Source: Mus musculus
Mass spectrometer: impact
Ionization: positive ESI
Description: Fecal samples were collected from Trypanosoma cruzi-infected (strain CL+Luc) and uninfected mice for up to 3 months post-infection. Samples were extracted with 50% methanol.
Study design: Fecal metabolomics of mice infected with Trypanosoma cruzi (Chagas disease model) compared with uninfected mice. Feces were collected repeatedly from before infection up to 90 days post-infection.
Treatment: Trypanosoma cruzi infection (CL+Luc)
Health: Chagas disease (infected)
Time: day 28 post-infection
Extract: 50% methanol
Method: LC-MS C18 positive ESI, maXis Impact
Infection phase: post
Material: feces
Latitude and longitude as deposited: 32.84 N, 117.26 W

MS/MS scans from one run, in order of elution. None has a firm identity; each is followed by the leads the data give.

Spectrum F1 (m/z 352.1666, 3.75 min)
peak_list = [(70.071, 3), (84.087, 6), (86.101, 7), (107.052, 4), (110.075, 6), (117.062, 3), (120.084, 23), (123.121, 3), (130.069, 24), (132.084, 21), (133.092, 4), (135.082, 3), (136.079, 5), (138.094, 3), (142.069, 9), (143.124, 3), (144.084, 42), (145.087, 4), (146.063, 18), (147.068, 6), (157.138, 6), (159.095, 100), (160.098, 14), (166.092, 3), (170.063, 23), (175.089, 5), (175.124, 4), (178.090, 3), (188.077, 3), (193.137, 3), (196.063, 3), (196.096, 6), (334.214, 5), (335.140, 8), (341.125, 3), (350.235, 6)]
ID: [M+H]+ of C20H21N3O3; probably Trp-Phe, NC(Cc1c[nH]c2ccccc12)C(=O)NC(Cc1ccccc1)C(=O)O or a near isomer. Some main peaks are unassigned, so the spectrum may be mixed.

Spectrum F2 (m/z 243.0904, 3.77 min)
peak_list = [(86.102, 5), (103.058, 6), (118.070, 6), (130.069, 10), (145.080, 18), (157.067, 4), (170.075, 27), (171.077, 4), (172.090, 100), (173.093, 8), (190.099, 4), (197.083, 3), (198.069, 88, "C11H8N3O+ (loss of CH3NO)"), (199.073, 8), (199.103, 2), (200.085, 12, "C11H10N3O+ (loss of HNCO)"), (216.080, 62, "C11H10N3O2+ (loss of HCN)"), (217.083, 5), (225.080, 2), (243.090, 62, "C12H11N4O2+ precursor")]
ID: Ion formula C12H11N4O2+; adduct and structure open. Class: Pteridines and derivatives. A better scan would help confirm this. Confidence 0.95.

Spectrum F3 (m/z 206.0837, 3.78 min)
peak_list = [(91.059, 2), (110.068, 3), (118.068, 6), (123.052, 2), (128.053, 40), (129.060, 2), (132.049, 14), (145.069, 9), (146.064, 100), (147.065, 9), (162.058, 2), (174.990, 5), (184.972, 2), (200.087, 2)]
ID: Best ion formula, uncertain: C11H12NO3+. Some main peaks are unassigned, so the spectrum may be mixed.

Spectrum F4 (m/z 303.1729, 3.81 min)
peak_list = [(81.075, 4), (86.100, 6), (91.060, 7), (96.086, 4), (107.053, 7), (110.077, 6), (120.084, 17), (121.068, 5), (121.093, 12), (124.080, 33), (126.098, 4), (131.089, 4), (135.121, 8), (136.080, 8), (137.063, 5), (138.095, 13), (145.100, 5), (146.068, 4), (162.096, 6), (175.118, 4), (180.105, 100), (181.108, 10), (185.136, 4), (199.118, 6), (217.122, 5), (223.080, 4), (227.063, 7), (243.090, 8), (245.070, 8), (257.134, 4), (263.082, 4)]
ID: Best ion formula, uncertain: C17H23N2O3+. A better scan would help confirm this. Some main peaks are unassigned, so the spectrum may be mixed.

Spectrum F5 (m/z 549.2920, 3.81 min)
peak_list = [(86.102, 15), (100.081, 14), (110.076, 5), (116.075, 27), (120.085, 30), (121.088, 3), (129.106, 4), (136.079, 7), (143.122, 4), (146.085, 100, "C9H10N2+•"), (147.087, 10), (147.118, 4, "C11H15+"), (157.137, 3), (159.095, 9), (180.104, 6, "C10H14NO2+"), (185.168, 3), (187.149, 5, "C14H19+"), (197.127, 3), (213.162, 6, "C11H21N2O2+"), (215.143, 6), (217.140, 3), (231.105, 3), (233.167, 3), (239.178, 9, "C13H23N2O2+"), (241.155, 6, "C12H21N2O3+"), (243.089, 4), (245.130, 3), (259.168, 79, "C12H23N2O4+"), (260.171, 15), (263.142, 49, "C14H19N2O3+"), (264.146, 6), (267.173, 3), (287.163, 33, "C13H23N2O5+"), (288.166, 7), (450.301, 5, "C24H40N3O5+ (loss of C3HNO3)"), (547.322, 4)]
ID: Best ion formula, uncertain: C27H41N4O8+. Confidence 0.63.

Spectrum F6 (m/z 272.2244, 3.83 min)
peak_list = [(70.068, 2), (79.059, 3), (81.073, 7), (93.074, 4), (95.091, 7), (105.072, 3), (107.089, 2), (119.088, 3), (121.106, 4), (123.120, 3), (131.091, 4), (135.121, 3), (144.083, 3), (147.120, 5), (168.085, 2), (189.049, 2), (215.069, 2), (222.188, 27, "C14H24NO+ (loss of CH6O2)"), (223.193, 4), (245.076, 2), (254.214, 100, "C15H28NO2+ (loss of H2O)"), (255.217, 14), (256.223, 2), (272.224, 37, "C15H30NO3+ precursor")]
ID: Ion C15H30NO3+, likely [M+H]+ of C15H29NO3; structure open. A better scan would help confirm this. Confidence 0.77.
Possible structures for C15H29NO3 [M+H]+ (probability): 0.43 COC(=O)CCCCCCCC1CCC(O)C(C)N1; 0.57 something else

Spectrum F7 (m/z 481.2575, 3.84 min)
peak_list = [(84.086, 4), (85.033, 20), (86.101, 11), (110.075, 10), (120.084, 16), (126.026, 39, "C5H6N2S+•"), (136.079, 6, "C5H14NOS+"), (144.104, 12, "C7H14NO2+"), (149.135, 14), (156.081, 11), (159.095, 7), (162.116, 4), (166.089, 5, "C9H12NO2+"), (167.146, 12), (173.131, 16, "C8H17N2O2+"), (180.105, 14, "C10H14NO2+"), (187.148, 7), (188.152, 4), (195.140, 5, "C12H19O2+"), (201.125, 5, "C9H17N2O3+"), (213.153, 5), (225.162, 6, "C12H21N2O2+"), (231.162, 28, "C12H23O4+"), (232.165, 4), (269.177, 15, "C15H25O4+"), (270.180, 4), (279.172, 6), (297.171, 8, "C16H25O5+"), (302.144, 16, "C14H24NO4S+"), (315.183, 9), (320.155, 11, "C14H26NO5S+"), (355.259, 15), (356.245, 100, "C19H34NO5+"), (357.248, 25), (436.284, 6), (481.259, 100, "C21H41N2O8S+ precursor")]
ID: Ion C21H41N2O8S+, likely [M+H]+ of C21H40N2O8S; structure open. Class: Fatty Acyls. A better scan would help confirm this. Confidence 0.87.
Possible structures for C21H40N2O8S [M+H]+ (probability): 0.18 C[N+](C)(C)CC(CC(=O)[O-])OC(=O)CCCCCCCCCCC(=O)NCCS(=O)(=O)O (in silico); 0.82 something else

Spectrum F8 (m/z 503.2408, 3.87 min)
peak_list = [(84.084, 11), (86.101, 53), (102.059, 12), (110.075, 20), (116.072, 10, "C5H10NO2+"), (120.084, 55, "C5H14NS+"), (129.105, 21), (136.043, 35, "C4H10NO2S+"), (136.079, 54, "C5H14NOS+"), (140.039, 17, "C3H10NO3S+"), (143.121, 12), (147.116, 10), (148.007, 100, "C4H6NO3S+"), (156.078, 15), (157.135, 15, "C8H17N2O+"), (159.095, 30), (166.088, 20, "C9H12NO2+"), (170.123, 14), (180.033, 39, "C5H10NO4S+"), (185.133, 11), (187.088, 10), (187.150, 10, "C14H19+"), (197.131, 16), (201.126, 25), (211.145, 11, "C11H19N2O2+"), (215.142, 16), (217.137, 12, "C13H17N2O+"), (229.117, 11, "C8H18N2NaO4+"), (229.158, 13), (234.146, 17, "C15H22S+•"), (238.076, 34, "C8H16NO5S+"), (263.143, 12), (319.157, 25), (342.134, 17), (444.167, 28, "C18H31NNaO8S+ (loss of C3H9N)"), (503.235, 42)]
ID: Ion C21H40N2NaO8S+, likely [M+Na]+ of C21H40N2O8S; structure open. Class: Fatty Acyls. A better scan would help confirm this. Confidence 0.87.
Possible structures for C21H40N2O8S [M+Na]+ (probability): 0.18 C[N+](C)(C)CC(CC(=O)[O-])OC(=O)CCCCCCCCCCC(=O)NCCS(=O)(=O)O (in silico); 0.82 something else

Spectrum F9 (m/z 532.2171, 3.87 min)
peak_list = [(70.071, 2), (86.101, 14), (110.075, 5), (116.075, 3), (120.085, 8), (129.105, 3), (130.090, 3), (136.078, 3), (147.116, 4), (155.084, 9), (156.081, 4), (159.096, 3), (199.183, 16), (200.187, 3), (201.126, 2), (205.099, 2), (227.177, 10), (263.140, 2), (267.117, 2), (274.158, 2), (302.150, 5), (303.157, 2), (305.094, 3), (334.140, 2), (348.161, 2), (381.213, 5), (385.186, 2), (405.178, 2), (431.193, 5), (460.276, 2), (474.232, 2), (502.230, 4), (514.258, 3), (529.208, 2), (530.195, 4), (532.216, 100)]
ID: No confident formula. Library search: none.

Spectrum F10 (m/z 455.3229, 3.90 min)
peak_list = [(70.070, 9), (84.051, 3), (84.086, 4), (86.102, 22), (98.065, 4), (107.053, 14), (110.074, 8), (116.074, 3), (120.085, 16), (126.095, 32), (130.068, 5), (130.087, 4), (134.063, 12), (136.078, 10, "C8H10NO+"), (143.122, 11), (144.105, 25), (149.065, 5), (159.092, 8, "C10H11N2+"), (170.062, 5, "C11H8NO+"), (180.104, 11, "C10H14NO2+"), (183.151, 4, "C10H19N2O+"), (187.146, 7, "C9H19N2O2+"), (199.184, 14), (206.120, 100, "C12H16NO2+"), (207.122, 11), (227.180, 7, "C17H23+"), (229.157, 68, "C11H21N2O3+"), (230.161, 8), (263.177, 3), (291.174, 14), (292.155, 17), (293.162, 5), (309.183, 50, "C16H25N2O4+"), (310.183, 10), (453.239, 5), (453.278, 6)]
ID: Ion C23H43N4O5+, likely [M+H]+ of C23H42N4O5; structure open. Class: Polypeptides. Confidence 0.89.

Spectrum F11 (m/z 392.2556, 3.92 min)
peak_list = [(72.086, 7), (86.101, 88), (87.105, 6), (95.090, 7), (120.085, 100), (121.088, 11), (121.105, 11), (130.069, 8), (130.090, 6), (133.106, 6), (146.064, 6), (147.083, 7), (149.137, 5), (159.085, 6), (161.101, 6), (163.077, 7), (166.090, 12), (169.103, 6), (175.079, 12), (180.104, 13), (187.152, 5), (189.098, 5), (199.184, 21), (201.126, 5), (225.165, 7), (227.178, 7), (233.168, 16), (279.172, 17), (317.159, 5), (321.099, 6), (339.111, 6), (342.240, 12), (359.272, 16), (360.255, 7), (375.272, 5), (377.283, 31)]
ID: Ion C21H34N3O4+, likely [M+H]+ of C21H33N3O4; structure open. Some main peaks are unassigned, so the spectrum may be mixed.

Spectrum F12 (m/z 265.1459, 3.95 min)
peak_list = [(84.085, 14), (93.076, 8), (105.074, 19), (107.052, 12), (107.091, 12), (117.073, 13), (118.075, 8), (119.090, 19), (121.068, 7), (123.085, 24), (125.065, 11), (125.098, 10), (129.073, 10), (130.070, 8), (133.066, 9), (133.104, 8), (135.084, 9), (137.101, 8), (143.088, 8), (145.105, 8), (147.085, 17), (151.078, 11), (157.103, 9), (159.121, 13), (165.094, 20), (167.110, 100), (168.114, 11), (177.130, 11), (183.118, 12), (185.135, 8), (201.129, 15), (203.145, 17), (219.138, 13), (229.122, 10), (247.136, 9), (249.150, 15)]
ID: No confident formula. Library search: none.

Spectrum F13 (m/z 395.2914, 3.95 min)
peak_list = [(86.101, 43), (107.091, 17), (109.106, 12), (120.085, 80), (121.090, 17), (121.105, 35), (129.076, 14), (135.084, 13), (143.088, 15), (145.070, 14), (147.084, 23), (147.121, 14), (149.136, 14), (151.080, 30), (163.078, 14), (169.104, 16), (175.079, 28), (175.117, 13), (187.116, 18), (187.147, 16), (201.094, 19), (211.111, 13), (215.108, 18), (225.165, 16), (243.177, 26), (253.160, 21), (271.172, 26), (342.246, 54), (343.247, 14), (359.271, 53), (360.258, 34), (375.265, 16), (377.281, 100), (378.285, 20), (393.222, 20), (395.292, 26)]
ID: Ion C22H39N2O4+, likely [M+H]+ of C22H38N2O4; structure open. Some main peaks are unassigned, so the spectrum may be mixed.

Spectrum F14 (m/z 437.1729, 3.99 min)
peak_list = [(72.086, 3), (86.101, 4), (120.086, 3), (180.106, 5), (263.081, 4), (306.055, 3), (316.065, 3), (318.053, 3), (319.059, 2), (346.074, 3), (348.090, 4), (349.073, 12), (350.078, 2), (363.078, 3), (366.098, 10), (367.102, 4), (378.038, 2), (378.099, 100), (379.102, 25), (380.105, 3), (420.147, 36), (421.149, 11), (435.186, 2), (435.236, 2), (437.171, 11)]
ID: Formula candidates: C16H29N4O8S+ (score 0.09, explains 73%). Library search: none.

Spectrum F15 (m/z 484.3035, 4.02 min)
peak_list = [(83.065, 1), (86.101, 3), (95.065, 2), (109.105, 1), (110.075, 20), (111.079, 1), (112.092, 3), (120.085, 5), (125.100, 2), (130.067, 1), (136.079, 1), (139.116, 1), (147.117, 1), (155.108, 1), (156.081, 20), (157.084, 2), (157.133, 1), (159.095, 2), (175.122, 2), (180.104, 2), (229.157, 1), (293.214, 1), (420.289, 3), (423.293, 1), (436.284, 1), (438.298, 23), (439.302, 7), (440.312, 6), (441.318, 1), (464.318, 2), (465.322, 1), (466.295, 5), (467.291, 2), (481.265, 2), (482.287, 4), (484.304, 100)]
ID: Neutral losses: H2O to 466.295, CH2O2 to 438.298, CH2O2 + H2O to 420.289. No confident formula. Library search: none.
